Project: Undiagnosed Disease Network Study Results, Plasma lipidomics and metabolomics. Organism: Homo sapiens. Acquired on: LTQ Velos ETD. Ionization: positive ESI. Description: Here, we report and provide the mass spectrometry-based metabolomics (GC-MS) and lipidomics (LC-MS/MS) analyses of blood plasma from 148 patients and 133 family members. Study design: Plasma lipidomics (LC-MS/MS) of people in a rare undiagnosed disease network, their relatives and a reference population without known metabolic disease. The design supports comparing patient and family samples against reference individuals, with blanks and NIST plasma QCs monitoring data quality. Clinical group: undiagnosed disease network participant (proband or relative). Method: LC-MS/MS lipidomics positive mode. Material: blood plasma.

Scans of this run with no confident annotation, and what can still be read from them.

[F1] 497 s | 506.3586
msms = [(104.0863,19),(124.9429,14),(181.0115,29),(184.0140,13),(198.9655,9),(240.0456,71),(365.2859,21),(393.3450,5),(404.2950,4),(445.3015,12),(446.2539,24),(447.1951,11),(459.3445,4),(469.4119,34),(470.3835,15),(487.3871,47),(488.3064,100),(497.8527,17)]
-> The ion is C26H53NO6P+. A better scan would help confirm this.

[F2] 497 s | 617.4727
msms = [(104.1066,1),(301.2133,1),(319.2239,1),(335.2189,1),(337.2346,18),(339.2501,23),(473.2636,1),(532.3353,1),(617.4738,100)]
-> Tentative composition C36H66NaO6+.
Peak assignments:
335.2189 C18H32NaO4+
337.2346 C18H34NaO4+
339.2501 C18H36NaO4+
617.4738 C36H66NaO6+ precursor

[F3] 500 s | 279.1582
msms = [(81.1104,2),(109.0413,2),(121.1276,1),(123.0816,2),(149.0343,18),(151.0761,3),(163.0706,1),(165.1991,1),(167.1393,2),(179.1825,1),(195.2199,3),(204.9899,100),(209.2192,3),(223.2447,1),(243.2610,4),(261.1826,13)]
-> The ion is C16H23O4+. A better scan would help confirm this. Much of the strong signal is not assigned to this ion.

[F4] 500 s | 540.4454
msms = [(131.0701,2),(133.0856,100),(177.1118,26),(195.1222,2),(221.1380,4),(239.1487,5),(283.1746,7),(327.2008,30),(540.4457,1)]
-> [M+NH4]+ of C28H58O8; a weak lead is CCCCCCCCCCCCCCOCCOCCOCCOCCOCCOCCOCCO or something close to it. Class: Organooxygen compounds.
Structure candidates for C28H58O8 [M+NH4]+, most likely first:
CCCCCCCCCCCCCCOCCOCCOCCOCCOCCOCCOCCO 0.51
CCCCCCCCCCCCC(C)OCCOCCOCCOCCOCCOCCOCCO (in silico) 0.03
not listed 0.46
Peak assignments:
239.1487 C10H23O6+
283.1746 C12H27O7+
327.2008 C14H31O8+
540.4457 C28H62NO8+ precursor

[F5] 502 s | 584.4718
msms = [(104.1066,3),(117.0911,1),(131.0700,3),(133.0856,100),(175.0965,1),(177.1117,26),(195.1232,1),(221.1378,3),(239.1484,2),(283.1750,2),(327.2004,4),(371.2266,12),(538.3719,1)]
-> Tentative composition C30H66NO9+. Class: Organooxygen compounds.
Structure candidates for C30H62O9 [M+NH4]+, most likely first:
CCCCCCCCCCCCCCOCCOCCOCCOCCOCCOCCOCCOCCO 0.47
not listed 0.53
Peak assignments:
133.0856 C6H13O3+
177.1117 C8H17O4+
371.2266 C16H35O9+

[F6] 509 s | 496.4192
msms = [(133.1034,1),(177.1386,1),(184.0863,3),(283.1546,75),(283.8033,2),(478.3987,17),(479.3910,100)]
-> The ion is C26H58NO7+. A better scan would help confirm this.

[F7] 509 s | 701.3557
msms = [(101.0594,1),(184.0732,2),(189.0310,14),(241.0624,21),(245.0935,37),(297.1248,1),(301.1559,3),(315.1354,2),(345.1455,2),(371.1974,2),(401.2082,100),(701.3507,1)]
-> Tentative composition C35H59O10P2+.
Peak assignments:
189.0310 C7H10O4P+
241.0624 C11H14O4P+
245.0935 C11H18O4P+
401.2082 C20H34O6P+
701.3507 C35H59O10P2+ precursor

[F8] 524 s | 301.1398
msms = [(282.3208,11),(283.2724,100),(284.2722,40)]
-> The ion is C16H22NaO4+. A better scan would help confirm this. Much of the strong signal is not assigned to this ion.

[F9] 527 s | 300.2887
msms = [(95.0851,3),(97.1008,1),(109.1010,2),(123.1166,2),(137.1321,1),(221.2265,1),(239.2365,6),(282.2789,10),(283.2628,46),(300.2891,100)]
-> [M+H]+ of C18H37NO2; probably Palmitoylethanolamide, CCCCCCCCCCCCCCCC(=O)NCCO or a near isomer. Class: Organonitrogen compounds.
Structure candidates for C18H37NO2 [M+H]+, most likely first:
Palmitoylethanolamide, CCCCCCCCCCCCCCCC(=O)NCCO 0.74
2-aminoethyl hexadecanoate, CCCCCCCCCCCCCCCC(=O)OCCN 0.04
not listed 0.22
Peak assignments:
95.0851 C7H11+
109.1010 C8H13+
123.1166 C9H15+
239.2365 C16H31O+
282.2789 C18H36NO+
283.2628 C18H35O2+
300.2891 C18H38NO2+ precursor

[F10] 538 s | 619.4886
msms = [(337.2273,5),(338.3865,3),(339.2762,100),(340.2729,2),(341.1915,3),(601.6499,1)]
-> Tentative composition C36H68NaO6+. A better scan would help confirm this. Much of the strong signal is not assigned to this ion.

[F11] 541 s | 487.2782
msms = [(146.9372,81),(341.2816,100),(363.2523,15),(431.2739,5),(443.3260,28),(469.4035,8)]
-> Ion C23H45NaO7P+, likely [M+Na]+ of C23H45O7P; structure open. Class: Glycerophospholipids. A better scan would help confirm this.
Structure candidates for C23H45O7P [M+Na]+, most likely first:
CCCCCCCCCCCCCCCCCC(=O)OCC(O)COP1(=O)OCCO1 (in silico) 0.15
not listed 0.85
Peak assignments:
363.2523 C22H35O4+

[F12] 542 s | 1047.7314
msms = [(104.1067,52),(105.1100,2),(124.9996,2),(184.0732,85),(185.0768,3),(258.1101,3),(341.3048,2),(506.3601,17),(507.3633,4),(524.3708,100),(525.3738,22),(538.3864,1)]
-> The ion is C52H109N2O14P2+. Class: Glycerophospholipids.
Peak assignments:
104.1067 C5H14NO+
184.0732 C5H15NO4P+

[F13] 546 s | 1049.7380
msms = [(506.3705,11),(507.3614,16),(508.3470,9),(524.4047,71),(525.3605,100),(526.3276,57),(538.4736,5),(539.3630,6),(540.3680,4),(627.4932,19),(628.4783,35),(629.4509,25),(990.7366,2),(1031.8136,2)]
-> Tentative composition C52H109N2O14P2+. The selected precursor is its M+2 isotope peak.

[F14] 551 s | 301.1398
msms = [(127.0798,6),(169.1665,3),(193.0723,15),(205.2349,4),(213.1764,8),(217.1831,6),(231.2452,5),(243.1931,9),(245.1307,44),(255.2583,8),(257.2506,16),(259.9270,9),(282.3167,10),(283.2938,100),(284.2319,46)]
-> The ion is C16H22NaO4+. Another ion of the same compound would help confirm this.

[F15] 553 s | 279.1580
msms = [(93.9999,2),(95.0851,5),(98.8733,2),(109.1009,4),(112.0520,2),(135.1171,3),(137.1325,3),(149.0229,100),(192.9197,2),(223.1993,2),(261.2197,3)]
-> [M+H]+ of C16H22O4; a weak lead is Dibutyl phthalate, CCCCOC(=O)c1ccccc1C(=O)OCCCC or something close to it. Class: Benzene and substituted derivatives.
Structure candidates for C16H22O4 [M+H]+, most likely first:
Dibutyl phthalate, CCCCOC(=O)c1ccccc1C(=O)OCCCC 0.51
Diisobutyl phthalate, CC(C)COC(=O)c1ccccc1C(=O)OCC(C)C 0.07
MEHP, CCCCC(CC)COC(=O)c1ccccc1C(=O)O 0.05
not listed 0.37
Peak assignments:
95.0851 C7H11+
109.1009 C8H13+
149.0229 C8H5O3+

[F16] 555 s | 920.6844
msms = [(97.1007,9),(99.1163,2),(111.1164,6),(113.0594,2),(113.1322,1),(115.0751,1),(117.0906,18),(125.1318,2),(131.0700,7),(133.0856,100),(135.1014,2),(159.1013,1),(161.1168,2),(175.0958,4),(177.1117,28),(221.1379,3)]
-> Ion C46H98NO16+, likely [M+NH4]+ of C46H94O16; structure open.
Structure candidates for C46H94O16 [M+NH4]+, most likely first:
CCCCCCCCCCCCCCCCOCCOCCOCCOCCOCCOCCOCCOCCOCCOCCOCCOCCOCCOCCOCCO 0.45
not listed 0.55
Peak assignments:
97.1007 C7H13+
111.1164 C8H15+
117.0906 C6H13O2+
131.0700 C6H11O3+
133.0856 C6H13O3+
175.0958 C8H15O4+
177.1117 C8H17O4+

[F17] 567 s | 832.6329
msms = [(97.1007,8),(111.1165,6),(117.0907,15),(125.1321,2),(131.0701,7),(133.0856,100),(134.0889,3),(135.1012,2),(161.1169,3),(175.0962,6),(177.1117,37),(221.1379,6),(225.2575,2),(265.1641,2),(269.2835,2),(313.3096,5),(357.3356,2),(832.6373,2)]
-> [M+NH4]+ of C42H86O14; a weak lead is CCCCCCCCCCCCCCCCOCCOCCOCCOCCOCCOCCOCCOCCOCCOCCOCCOCCOCCO or something close to it. Class: Organooxygen compounds.
Structure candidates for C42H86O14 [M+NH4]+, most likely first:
CCCCCCCCCCCCCCCCOCCOCCOCCOCCOCCOCCOCCOCCOCCOCCOCCOCCOCCO 0.56
not listed 0.44
Peak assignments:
97.1007 C7H13+
111.1165 C8H15+
117.0907 C6H13O2+
131.0701 C6H11O3+
133.0856 C6H13O3+
175.0962 C8H15O4+
177.1117 C8H17O4+
221.1379 C10H21O5+
313.3096 C20H41O2+
832.6373 C42H90NO14+ precursor

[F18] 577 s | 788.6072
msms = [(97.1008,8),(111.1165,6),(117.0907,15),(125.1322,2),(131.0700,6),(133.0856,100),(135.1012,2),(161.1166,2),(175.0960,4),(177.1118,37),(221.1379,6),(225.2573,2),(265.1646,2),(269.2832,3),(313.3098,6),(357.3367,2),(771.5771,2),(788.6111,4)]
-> [M+NH4]+ of C40H82O13; a weak lead is CCCCCCCCCCCCCCCCOCCOCCOCCOCCOCCOCCOCCOCCOCCOCCOCCOCCO or something close to it. Class: Organooxygen compounds.
Structure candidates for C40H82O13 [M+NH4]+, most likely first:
CCCCCCCCCCCCCCCCOCCOCCOCCOCCOCCOCCOCCOCCOCCOCCOCCOCCO 0.58
CCCCCCCCC(CCCCCC)COCCOCCOCCOCCOCCOCCOCCOCCOCCOCCOCCOCCO 0.04
not listed 0.38
Peak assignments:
97.1008 C7H13+
111.1165 C8H15+
117.0907 C6H13O2+
131.0700 C6H11O3+
133.0856 C6H13O3+
175.0960 C8H15O4+
177.1118 C8H17O4+
221.1379 C10H21O5+
313.3098 C20H41O2+
788.6111 C40H86NO13+ precursor

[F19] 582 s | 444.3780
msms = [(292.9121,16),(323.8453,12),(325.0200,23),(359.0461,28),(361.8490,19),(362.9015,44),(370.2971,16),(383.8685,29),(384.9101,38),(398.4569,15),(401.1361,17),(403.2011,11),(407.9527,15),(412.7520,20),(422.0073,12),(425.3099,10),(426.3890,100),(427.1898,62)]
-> Reads as siloxane background ion. A better scan would help confirm this.

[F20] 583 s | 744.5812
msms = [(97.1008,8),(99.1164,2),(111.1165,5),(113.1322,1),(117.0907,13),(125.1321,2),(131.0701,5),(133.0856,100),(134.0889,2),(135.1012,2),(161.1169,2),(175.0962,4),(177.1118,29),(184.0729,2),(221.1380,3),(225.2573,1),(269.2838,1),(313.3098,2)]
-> [M+NH4]+ of C38H78O12; a weak lead is CCCCCCCCCCCCCCCCOCCOCCOCCOCCOCCOCCOCCOCCOCCOCCOCCO or something close to it. Class: Organooxygen compounds.
Structure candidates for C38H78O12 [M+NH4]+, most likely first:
CCCCCCCCCCCCCCCCOCCOCCOCCOCCOCCOCCOCCOCCOCCOCCOCCO 0.62
not listed 0.38
Peak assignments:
97.1008 C7H13+
111.1165 C8H15+
117.0907 C6H13O2+
131.0701 C6H11O3+
133.0856 C6H13O3+
177.1118 C8H17O4+

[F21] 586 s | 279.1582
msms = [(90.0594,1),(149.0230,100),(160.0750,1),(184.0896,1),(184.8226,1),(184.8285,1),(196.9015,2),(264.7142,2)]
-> Ion C16H23O4+, likely [M+H]+ of C16H22O4; structure open. Class: Benzene and substituted derivatives.
Structure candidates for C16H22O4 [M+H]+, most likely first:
Diisobutyl phthalate, CC(C)COC(=O)c1ccccc1C(=O)OCC(C)C 0.29
Dibutyl phthalate, CCCCOC(=O)c1ccccc1C(=O)OCCCC 0.09
Octyl hydrogen phthalate, CCCCCCCCOC(=O)c1ccccc1C(=O)O 0.07
not listed 0.55
Peak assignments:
149.0230 C8H5O3+

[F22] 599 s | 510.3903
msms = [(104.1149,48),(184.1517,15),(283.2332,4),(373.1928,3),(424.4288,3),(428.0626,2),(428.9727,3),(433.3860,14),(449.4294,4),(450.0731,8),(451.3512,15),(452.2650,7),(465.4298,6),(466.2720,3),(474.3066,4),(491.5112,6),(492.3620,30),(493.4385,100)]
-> Tentative composition C26H57NO6P+. Much of the strong signal is not assigned to this ion.

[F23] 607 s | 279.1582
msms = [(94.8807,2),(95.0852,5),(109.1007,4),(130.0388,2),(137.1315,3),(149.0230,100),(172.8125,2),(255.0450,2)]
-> [M+H]+ of C16H22O4; a weak lead is Dibutyl phthalate, CCCCOC(=O)c1ccccc1C(=O)OCCCC or something close to it. Class: Benzene and substituted derivatives.
Structure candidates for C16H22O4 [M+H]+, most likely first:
Dibutyl phthalate, CCCCOC(=O)c1ccccc1C(=O)OCCCC 0.52
Diisobutyl phthalate, CC(C)COC(=O)c1ccccc1C(=O)OCC(C)C 0.07
MEHP, CCCCC(CC)COC(=O)c1ccccc1C(=O)O 0.05
not listed 0.36
Peak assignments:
95.0852 C7H11+
149.0230 C8H5O3+

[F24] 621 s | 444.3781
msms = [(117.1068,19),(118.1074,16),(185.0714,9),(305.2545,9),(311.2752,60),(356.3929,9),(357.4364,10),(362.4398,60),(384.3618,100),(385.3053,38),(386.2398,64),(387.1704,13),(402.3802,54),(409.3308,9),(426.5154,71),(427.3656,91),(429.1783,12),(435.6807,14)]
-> Reads as siloxane background ion. A better scan would help confirm this.

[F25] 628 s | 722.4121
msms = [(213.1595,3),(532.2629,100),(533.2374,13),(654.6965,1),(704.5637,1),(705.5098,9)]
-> Tentative composition C42H57N3NaO6+. A better scan would help confirm this.
